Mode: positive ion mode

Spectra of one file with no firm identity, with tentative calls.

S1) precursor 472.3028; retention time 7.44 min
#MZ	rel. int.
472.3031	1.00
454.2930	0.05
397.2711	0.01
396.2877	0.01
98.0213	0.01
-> [M+Na]+ of C26H43NO5; best candidate, uncertain: glycodeoxycholic acid, CC(CCC(=O)NCC(=O)O)C1CCC2C3CCC4CC(O)CCC4(C)C3CC(O)C12C.
Candidates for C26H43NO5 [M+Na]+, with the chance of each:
- glycodeoxycholic acid, CC(CCC(=O)NCC(=O)O)C1CCC2C3CCC4CC(O)CCC4(C)C3CC(O)C12C: 54%
- Glycoursodeoxycholic acid, CC(CCC(=O)NCC(=O)O)C1CCC2C3C(O)CC4CC(O)CCC4(C)C3CCC12C: 7%
- Glycohyodeoxycholic acid, CC(CCC(=O)NCC(=O)O)C1CCC2C3CC(O)C4CC(O)CCC4(C)C3CCC12C: 4%
- none of these: 35%
Peaks:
- 472.3031 = C26H43NNaO5+ precursor
- 454.2930 = C26H41NNaO4+
- 397.2711 = C24H38NaO3+
- 396.2877 = C24H39NNaO2+
- 98.0213 = C2H5NNaO2+

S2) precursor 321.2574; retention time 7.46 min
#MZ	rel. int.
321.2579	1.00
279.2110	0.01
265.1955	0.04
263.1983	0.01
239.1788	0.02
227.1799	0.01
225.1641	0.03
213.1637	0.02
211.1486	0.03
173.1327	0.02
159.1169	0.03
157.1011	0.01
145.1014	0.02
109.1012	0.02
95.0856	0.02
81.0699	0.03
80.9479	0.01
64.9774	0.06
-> Likely formula C24H36O2 ([M+H-2H2O]+, ion C24H33+).
Candidates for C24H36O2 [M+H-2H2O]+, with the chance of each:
- CC12CCC(O)CC1=CC(O)C1C2CCC2(C)C(C3=CCCC3)CCC12: 37%
- CC#CC(C)(O)C1CCC2C3CC=C4CC(O)CCC4(C)C3CCC21C: 6%
- C=CCC1(O)CC2C3CC=C4CC(O)CCC4(C)C3CCC2(C)C1=CC: 4%
- none of these: 53%
Peaks:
- 321.2579 = C24H33+ precursor
- 279.2110 = C21H27+
- 265.1955 = C20H25+
- 239.1788 = C18H23+
- 227.1799 = C17H23+
- 225.1641 = C17H21+
- 213.1637 = C16H21+
- 211.1486 = C16H19+
- 173.1327 = C13H17+
- 159.1169 = C12H15+
- 157.1011 = C12H13+
- 145.1014 = C11H13+
- 109.1012 = C8H13+
- 95.0856 = C7H11+
- 81.0699 = C6H9+

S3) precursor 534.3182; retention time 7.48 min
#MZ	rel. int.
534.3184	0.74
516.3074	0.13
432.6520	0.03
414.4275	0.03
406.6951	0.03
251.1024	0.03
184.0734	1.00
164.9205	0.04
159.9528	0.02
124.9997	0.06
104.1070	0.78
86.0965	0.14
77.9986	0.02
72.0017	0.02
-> Likely the lipid PC 18:2 (C26H48NO8P, [M+H]+).
Peaks:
- 534.3184 = C26H49NO8P+ precursor
- 516.3074 = C26H47NO7P+
- 184.0734 = C5H15NO4P+
- 124.9997 = C2H6O4P+
- 104.1070 = C5H14NO+
- 86.0965 = C5H12N+

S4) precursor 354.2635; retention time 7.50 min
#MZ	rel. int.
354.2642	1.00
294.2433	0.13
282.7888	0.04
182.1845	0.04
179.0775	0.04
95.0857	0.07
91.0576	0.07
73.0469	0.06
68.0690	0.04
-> Ion formula probably C20H36NO4+.

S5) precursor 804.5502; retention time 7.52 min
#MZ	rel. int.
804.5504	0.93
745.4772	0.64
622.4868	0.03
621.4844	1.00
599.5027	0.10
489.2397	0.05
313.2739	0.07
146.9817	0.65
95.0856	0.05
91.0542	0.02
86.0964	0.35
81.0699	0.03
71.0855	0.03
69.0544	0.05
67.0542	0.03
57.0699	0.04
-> A weak lead: PC 36:4, C44H80NO8P, [M+Na]+.
Peaks:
- 804.5504 = C44H80NNaO8P+ precursor
- 745.4772 = C41H71NaO8P+
- 313.2739 = C19H37O3+
- 146.9817 = C2H5NaO4P+
- 95.0856 = C7H11+
- 86.0964 = C5H12N+

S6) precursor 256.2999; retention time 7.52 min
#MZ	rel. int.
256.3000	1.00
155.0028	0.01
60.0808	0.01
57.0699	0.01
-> Tentatively Trimethyltetradecylammonium, CCCCCCCCCCCCCC[N+](C)(C)C or a related isomer (C17H38N, [M]+).
Candidates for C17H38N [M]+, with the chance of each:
- Trimethyltetradecylammonium, CCCCCCCCCCCCCC[N+](C)(C)C: 52%
- none of these: 48%
Peaks:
- 256.3000 = C17H38N+ precursor
- 60.0808 = C3H10N+
- 57.0699 = C4H9+

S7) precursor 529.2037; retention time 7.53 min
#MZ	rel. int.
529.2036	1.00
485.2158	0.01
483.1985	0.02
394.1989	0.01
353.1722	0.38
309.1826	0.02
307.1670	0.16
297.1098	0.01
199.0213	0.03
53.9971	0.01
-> Ranked ion formulas (unconfirmed): C26H34NaO10+ (score 0.72, explains 84%). The first would be C26H34O10 as [M+Na]+. Assuming C26H34NaO10+: fragment formulas: 483.1985 C25H32NaO8+, 353.1722 C20H26NaO4+, 309.1826 C19H26NaO2+, 307.1670 C19H24NaO2+, 199.0213 C6H8NaO6+. Losses from the precursor: C6H8O6 to 353.1722.

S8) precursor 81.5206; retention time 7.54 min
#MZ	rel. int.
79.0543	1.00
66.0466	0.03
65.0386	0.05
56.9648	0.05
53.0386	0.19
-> Unassigned.

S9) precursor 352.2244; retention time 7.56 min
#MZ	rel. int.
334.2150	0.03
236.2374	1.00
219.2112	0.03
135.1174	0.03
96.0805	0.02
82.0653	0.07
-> Ion formula C16H35NO5P+; adduct and structure open. Much of the strong signal is not assigned to this ion.

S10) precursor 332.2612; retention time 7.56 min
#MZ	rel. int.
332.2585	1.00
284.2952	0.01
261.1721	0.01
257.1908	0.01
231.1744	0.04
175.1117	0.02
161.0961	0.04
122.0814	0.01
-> Ion formula probably C18H36NO4+. What was isolated is the M+2 isotope of that ion.

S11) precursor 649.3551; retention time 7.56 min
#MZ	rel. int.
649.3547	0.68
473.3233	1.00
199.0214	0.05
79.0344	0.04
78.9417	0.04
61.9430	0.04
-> Likely formula C33H54O11 ([M+Na]+, ion C33H54NaO11+).
Peaks:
- 649.3547 = C33H54NaO11+ precursor
- 473.3233 = C27H46NaO5+
- 199.0214 = C6H8NaO6+

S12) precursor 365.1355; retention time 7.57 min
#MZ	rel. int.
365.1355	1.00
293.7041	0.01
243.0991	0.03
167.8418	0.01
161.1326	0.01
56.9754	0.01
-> Ion formula probably C20H22NaO5+.
Peaks:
- 365.1355 = C20H22NaO5+ precursor
- 243.0991 = C13H16NaO3+
- 161.1326 = C12H17+

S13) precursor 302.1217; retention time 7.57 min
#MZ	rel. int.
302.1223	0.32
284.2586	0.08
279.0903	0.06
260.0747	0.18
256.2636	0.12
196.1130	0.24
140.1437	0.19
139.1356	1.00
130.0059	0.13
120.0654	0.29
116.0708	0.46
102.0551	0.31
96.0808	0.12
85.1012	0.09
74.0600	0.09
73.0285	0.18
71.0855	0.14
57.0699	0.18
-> Losses from the precursor: C3H6 to 260.0747. Small ions: 120.0654 C4H10NO3+, 116.0708 C5H10NO2+, 102.0551 C4H8NO2+, 96.0808 C6H10N+, 85.1012 C6H13+, 74.0600 C3H8NO+, 73.0285 C3H5O2+, 71.0855 C5H11+, 57.0699 C4H9+.

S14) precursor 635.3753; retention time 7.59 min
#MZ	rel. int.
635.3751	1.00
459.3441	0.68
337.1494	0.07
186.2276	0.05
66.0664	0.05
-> Ion formula probably C33H56NaO10+.
Peaks:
- 635.3751 = C33H56NaO10+ precursor
- 459.3441 = C27H48NaO4+
- 337.1494 = C14H25O9+

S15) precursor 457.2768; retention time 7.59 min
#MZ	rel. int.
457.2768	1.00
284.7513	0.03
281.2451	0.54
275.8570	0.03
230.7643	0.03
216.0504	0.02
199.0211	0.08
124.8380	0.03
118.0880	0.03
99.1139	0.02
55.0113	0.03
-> Losses from the precursor: C6H8O6 to 281.2451.
